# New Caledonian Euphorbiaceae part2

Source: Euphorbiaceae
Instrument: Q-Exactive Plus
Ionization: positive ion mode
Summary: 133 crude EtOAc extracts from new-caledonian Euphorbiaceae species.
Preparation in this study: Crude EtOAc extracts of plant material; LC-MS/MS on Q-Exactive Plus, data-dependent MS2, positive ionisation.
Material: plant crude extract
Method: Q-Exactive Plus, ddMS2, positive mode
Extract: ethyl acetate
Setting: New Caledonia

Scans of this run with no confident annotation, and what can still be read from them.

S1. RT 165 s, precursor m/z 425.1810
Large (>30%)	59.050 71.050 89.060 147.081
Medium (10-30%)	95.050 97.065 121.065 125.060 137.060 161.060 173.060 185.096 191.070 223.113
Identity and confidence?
Small ions: 137.060 C8H9O2+, 125.060 C7H9O2+, 97.065 C6H9O+, 95.050 C6H7O+, 89.060 C4H9O2+. Commonly read as 89.060 (polyethylene glycol unit), though other structures fit. No confident formula. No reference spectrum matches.

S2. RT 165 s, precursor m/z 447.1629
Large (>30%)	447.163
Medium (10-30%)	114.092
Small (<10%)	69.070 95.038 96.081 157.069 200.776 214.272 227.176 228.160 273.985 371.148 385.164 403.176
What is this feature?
Small ions: 114.092 C6H12NO+, 69.070 C5H9+. No confident formula. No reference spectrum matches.

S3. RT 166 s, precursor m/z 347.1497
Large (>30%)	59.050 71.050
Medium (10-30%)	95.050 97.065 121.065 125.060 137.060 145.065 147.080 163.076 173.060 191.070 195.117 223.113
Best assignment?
Small ions: 137.060 C8H9O2+, 125.060 C7H9O2+, 121.065 C8H9O+, 97.065 C6H9O+, 95.050 C6H7O+. No confident formula. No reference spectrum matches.

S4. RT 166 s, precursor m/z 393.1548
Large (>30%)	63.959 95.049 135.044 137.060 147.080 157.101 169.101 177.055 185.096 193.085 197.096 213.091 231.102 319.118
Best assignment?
Small ions: 169.101 C13H13+, 157.101 C12H13+, 95.049 C6H7O+. No confident formula. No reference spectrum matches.

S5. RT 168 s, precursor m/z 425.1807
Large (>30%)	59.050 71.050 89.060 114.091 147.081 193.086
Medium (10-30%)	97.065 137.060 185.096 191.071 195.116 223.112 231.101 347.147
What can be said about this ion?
Small ions: 114.091 C6H12NO+, 97.065 C6H9O+, 89.060 C4H9O2+, 71.050 C4H7O+. Commonly read as 89.060 (polyethylene glycol unit), though other structures fit. No confident formula. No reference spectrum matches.

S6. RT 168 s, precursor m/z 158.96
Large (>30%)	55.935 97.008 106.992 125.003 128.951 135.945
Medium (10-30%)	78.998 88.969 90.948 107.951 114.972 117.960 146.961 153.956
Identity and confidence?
Reads as inorganic or metal-containing ion. (p = 0.80)

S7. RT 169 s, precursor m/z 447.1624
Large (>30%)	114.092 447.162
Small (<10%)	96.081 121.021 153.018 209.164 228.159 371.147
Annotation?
Small ions: 114.092 C6H12NO+. No confident formula. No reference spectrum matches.

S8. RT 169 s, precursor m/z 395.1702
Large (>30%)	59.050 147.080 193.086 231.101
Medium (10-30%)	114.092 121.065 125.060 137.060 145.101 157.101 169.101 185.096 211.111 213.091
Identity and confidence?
Small ions: 157.101 C12H13+, 147.080 C10H11O+, 125.060 C7H9O2+, 121.065 C8H9O+, 114.092 C6H12NO+. No confident formula. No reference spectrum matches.
